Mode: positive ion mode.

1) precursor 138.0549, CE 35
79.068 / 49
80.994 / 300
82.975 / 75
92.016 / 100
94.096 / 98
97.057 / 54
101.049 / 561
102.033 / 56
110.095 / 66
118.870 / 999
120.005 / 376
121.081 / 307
Ion formula probably C7H8NO2+. A better scan would help confirm this. Much of the strong signal is not assigned to this ion. Retention time: 420 s.

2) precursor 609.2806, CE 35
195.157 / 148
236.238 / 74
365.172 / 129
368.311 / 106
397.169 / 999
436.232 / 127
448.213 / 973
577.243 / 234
Ion formula probably C33H41N2O9+. A better scan would help confirm this. (p = 0.83). Retention time: 455 s.
Peak assignments: 236.238 = C16H30N+; 436.232 = C23H34NO7+; 448.213 = C27H30NO5+
Ranked candidates for C33H40N2O9 [M+H]+: 0.33 Reserpine, COC(=O)C1C2CC3c4[nH]c5cc(OC)ccc5c4CCN3CC2CC(OC(=O)c2cc(OC)c(OC)c(OC)c2)C1OC; 0.14 Methoserpidine, COC(=O)C1C2CC3c4[nH]c5ccc(OC)cc5c4CCN3CC2CC(OC(=O)c2cc(OC)c(OC)c(OC)c2)C1OC; 0.03 COC(=O)C1C2CC3c4[nH]c5cc(CO)ccc5c4CCN3CC2CC(OC(=O)c2cc(OC)c(OC)c(OC)c2)C1OC; 0.50 other

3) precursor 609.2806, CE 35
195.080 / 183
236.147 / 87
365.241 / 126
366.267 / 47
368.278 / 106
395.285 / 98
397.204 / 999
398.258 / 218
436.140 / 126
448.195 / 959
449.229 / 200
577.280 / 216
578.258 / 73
[M+H]+ of C33H40N2O9; best candidate, uncertain: Reserpine, COC(=O)C1C2CC3c4[nH]c5cc(OC)ccc5c4CCN3CC2CC(OC(=O)c2cc(OC)c(OC)c(OC)c2)C1OC. (p = 0.62). Retention time: 463 s.
Peak assignments: 195.080 = C14H11O+; 236.147 = C10H22NO5+; 436.140 = C24H22NO7+
Ranked candidates for C33H40N2O9 [M+H]+: 0.62 Reserpine, COC(=O)C1C2CC3c4[nH]c5cc(OC)ccc5c4CCN3CC2CC(OC(=O)c2cc(OC)c(OC)c(OC)c2)C1OC; 0.03 Methoserpidine, COC(=O)C1C2CC3c4[nH]c5ccc(OC)cc5c4CCN3CC2CC(OC(=O)c2cc(OC)c(OC)c(OC)c2)C1OC; 0.35 other

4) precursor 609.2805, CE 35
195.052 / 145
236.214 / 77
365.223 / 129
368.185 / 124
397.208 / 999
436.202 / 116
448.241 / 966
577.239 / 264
[M+H]+ of C33H40N2O9; best candidate, uncertain: Reserpine, COC(=O)C1C2CC3c4[nH]c5cc(OC)ccc5c4CCN3CC2CC(OC(=O)c2cc(OC)c(OC)c(OC)c2)C1OC. A better scan would help confirm this. (p = 0.51). Retention time: 454 s.
Peak assignments: 368.185 = C22H26NO4+
Ranked candidates for C33H40N2O9 [M+H]+: 0.51 Reserpine, COC(=O)C1C2CC3c4[nH]c5cc(OC)ccc5c4CCN3CC2CC(OC(=O)c2cc(OC)c(OC)c(OC)c2)C1OC; 0.16 Methoserpidine, COC(=O)C1C2CC3c4[nH]c5ccc(OC)cc5c4CCN3CC2CC(OC(=O)c2cc(OC)c(OC)c(OC)c2)C1OC; 0.33 other

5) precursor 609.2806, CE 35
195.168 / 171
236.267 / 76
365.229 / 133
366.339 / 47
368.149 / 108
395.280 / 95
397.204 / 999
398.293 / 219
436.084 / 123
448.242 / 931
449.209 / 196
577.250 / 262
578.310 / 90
[M+H]+ of C33H40N2O9; best candidate, uncertain: Reserpine, COC(=O)C1C2CC3c4[nH]c5cc(OC)ccc5c4CCN3CC2CC(OC(=O)c2cc(OC)c(OC)c(OC)c2)C1OC. Retention time: 460 s.

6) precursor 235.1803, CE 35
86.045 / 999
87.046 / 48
Ion formula probably C14H23N2O+. Much of the strong signal is not assigned to this ion. Retention time: 469 s.

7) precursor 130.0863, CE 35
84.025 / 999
Ion formula probably C6H12NO2+. A better scan would help confirm this. Much of the strong signal is not assigned to this ion. Retention time: 444 s.

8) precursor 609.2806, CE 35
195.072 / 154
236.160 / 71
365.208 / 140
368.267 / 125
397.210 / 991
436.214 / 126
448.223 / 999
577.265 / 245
[M+H]+ of C33H40N2O9; a weak lead is Reserpine, COC(=O)C1C2CC3c4[nH]c5cc(OC)ccc5c4CCN3CC2CC(OC(=O)c2cc(OC)c(OC)c(OC)c2)C1OC or something close to it. Likely class: Corynanthean-type alkaloids. (p = 0.62). Retention time: 452 s.
Peak assignments: 436.214 = C26H30NO5+
Ranked candidates for C33H40N2O9 [M+H]+: 0.44 Reserpine, COC(=O)C1C2CC3c4[nH]c5cc(OC)ccc5c4CCN3CC2CC(OC(=O)c2cc(OC)c(OC)c(OC)c2)C1OC; 0.08 Methoserpidine, COC(=O)C1C2CC3c4[nH]c5ccc(OC)cc5c4CCN3CC2CC(OC(=O)c2cc(OC)c(OC)c(OC)c2)C1OC; 0.48 other

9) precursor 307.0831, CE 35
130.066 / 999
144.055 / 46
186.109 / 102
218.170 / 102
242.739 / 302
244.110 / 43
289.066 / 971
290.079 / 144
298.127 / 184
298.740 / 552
Likely multiply charged ion. Another ion of the same compound would help confirm this. (p = 0.90). Retention time: 440 s.

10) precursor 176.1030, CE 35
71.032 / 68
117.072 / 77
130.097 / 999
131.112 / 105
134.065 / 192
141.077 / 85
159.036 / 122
Ion formula probably C6H14N3O3+. The call may need more than this one scan. (p = 0.74). Retention time: 427 s.
Peak assignments: 130.097 = C5H12N3O+ loss of CH2O2
Ranked candidates for C6H13N3O3 [M+H]+: 0.12 5-Guanidino-2-hydroxypentanoic acid, N=C(N)NCCCC(O)C(=O)O; 0.88 other

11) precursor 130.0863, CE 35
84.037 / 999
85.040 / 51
The ion is C6H12NO2+. Much of the strong signal is not assigned to this ion. Retention time: 440 s.

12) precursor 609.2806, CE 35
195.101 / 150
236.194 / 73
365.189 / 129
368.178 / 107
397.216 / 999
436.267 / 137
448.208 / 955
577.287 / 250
Ion formula probably C33H41N2O9+. Likely class: Corynanthean-type alkaloids. (p = 0.67). Retention time: 457 s.
Peak assignments: 195.101 = C11H15O3+
Ranked candidates for C33H40N2O9 [M+H]+: 0.30 Reserpine, COC(=O)C1C2CC3c4[nH]c5cc(OC)ccc5c4CCN3CC2CC(OC(=O)c2cc(OC)c(OC)c(OC)c2)C1OC; 0.14 Methoserpidine, COC(=O)C1C2CC3c4[nH]c5ccc(OC)cc5c4CCN3CC2CC(OC(=O)c2cc(OC)c(OC)c(OC)c2)C1OC; 0.04 COC(=O)C1=C(OC)C(OC(=O)c2cc(OC)c(OC)c(OC)c2)CC2CN3CCC4c5ccc(OC)cc5NC4C3CC12; 0.52 other

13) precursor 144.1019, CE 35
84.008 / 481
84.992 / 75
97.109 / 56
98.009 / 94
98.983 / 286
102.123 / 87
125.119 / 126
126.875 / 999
Ion formula probably C7H14NO2+. Much of the strong signal is not assigned to this ion. Retention time: 425 s.

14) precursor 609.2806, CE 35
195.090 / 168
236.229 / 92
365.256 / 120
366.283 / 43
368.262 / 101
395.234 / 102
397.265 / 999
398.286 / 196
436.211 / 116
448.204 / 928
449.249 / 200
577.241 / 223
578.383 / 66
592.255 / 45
[M+H]+ of C33H40N2O9; best candidate, uncertain: Reserpine, COC(=O)C1C2CC3c4[nH]c5cc(OC)ccc5c4CCN3CC2CC(OC(=O)c2cc(OC)c(OC)c(OC)c2)C1OC. (p = 0.62). Retention time: 468 s.
Peak assignments: 195.090 = C13H11N2+; 397.265 = C28H33N2+; 398.286 = C29H36N+; 436.211 = C26H30NO5+; 592.255 = C33H38NO9+ loss of NH3
Ranked candidates for C33H40N2O9 [M+H]+: 0.62 Reserpine, COC(=O)C1C2CC3c4[nH]c5cc(OC)ccc5c4CCN3CC2CC(OC(=O)c2cc(OC)c(OC)c(OC)c2)C1OC; 0.38 other

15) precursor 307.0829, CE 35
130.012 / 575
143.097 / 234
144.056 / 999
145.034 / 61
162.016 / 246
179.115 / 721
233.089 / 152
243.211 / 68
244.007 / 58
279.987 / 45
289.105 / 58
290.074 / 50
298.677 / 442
Likely multiply charged ion. Another ion of the same compound would help confirm this. (p = 0.90). Retention time: 431 s.

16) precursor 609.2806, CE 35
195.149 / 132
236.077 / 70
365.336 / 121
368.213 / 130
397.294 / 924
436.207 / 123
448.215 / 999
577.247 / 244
[M+H]+ of C33H40N2O9; best candidate, uncertain: Reserpine, COC(=O)C1C2CC3c4[nH]c5cc(OC)ccc5c4CCN3CC2CC(OC(=O)c2cc(OC)c(OC)c(OC)c2)C1OC. A better scan would help confirm this. (p = 0.52). Retention time: 451 s.
Peak assignments: 195.149 = C11H19N2O+; 236.077 = C8H14NO7+
Ranked candidates for C33H40N2O9 [M+H]+: 0.52 Reserpine, COC(=O)C1C2CC3c4[nH]c5cc(OC)ccc5c4CCN3CC2CC(OC(=O)c2cc(OC)c(OC)c(OC)c2)C1OC; 0.18 Methoserpidine, COC(=O)C1C2CC3c4[nH]c5ccc(OC)cc5c4CCN3CC2CC(OC(=O)c2cc(OC)c(OC)c(OC)c2)C1OC; 0.03 COC(=O)C1=C(OC)C(OC(=O)c2cc(OC)c(OC)c(OC)c2)CC2CN3CCC4c5ccc(OC)cc5NC4C3CC12; 0.27 other

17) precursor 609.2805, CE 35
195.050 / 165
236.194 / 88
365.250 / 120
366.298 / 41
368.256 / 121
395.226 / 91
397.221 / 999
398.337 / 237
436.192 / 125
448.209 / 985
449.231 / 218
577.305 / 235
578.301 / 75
[M+H]+ of C33H40N2O9; best candidate, uncertain: Reserpine, COC(=O)C1C2CC3c4[nH]c5cc(OC)ccc5c4CCN3CC2CC(OC(=O)c2cc(OC)c(OC)c(OC)c2)C1OC. A better scan would help confirm this. (p = 0.51). Retention time: 464 s.
Peak assignments: 195.050 = C6H11O7+; 436.192 = C22H30NO8+
Ranked candidates for C33H40N2O9 [M+H]+: 0.51 Reserpine, COC(=O)C1C2CC3c4[nH]c5cc(OC)ccc5c4CCN3CC2CC(OC(=O)c2cc(OC)c(OC)c(OC)c2)C1OC; 0.20 Methoserpidine, COC(=O)C1C2CC3c4[nH]c5ccc(OC)cc5c4CCN3CC2CC(OC(=O)c2cc(OC)c(OC)c(OC)c2)C1OC; 0.29 other

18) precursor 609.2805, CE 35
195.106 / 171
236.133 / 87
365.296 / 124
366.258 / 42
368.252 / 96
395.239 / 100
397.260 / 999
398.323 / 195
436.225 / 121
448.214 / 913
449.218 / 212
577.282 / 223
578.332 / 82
Ion formula probably C33H41N2O9+. A better scan would help confirm this. Retention time: 461 s.

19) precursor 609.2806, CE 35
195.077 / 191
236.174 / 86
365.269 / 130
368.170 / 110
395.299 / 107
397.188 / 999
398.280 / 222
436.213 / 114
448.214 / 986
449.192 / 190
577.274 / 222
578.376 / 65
[M+H]+ of C33H40N2O9; best candidate, uncertain: Reserpine, COC(=O)C1C2CC3c4[nH]c5cc(OC)ccc5c4CCN3CC2CC(OC(=O)c2cc(OC)c(OC)c(OC)c2)C1OC. A better scan would help confirm this. (p = 0.52). Retention time: 466 s.
Peak assignments: 195.077 = C9H11N2O3+; 368.170 = C18H26NO7+; 436.213 = C26H30NO5+; 448.214 = C27H30NO5+
Ranked candidates for C33H40N2O9 [M+H]+: 0.52 Reserpine, COC(=O)C1C2CC3c4[nH]c5cc(OC)ccc5c4CCN3CC2CC(OC(=O)c2cc(OC)c(OC)c(OC)c2)C1OC; 0.20 Methoserpidine, COC(=O)C1C2CC3c4[nH]c5ccc(OC)cc5c4CCN3CC2CC(OC(=O)c2cc(OC)c(OC)c(OC)c2)C1OC; 0.28 other

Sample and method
Species named by the depositors: Cucurbita maxima
Instrument: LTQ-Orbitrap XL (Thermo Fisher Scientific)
Sample: organism: Cucurbita maxima; tissue: fruit; treatment: raw; isolate: KDRI2022_SE67_CM0001
Data set: LC-MS analysis of boiled squash
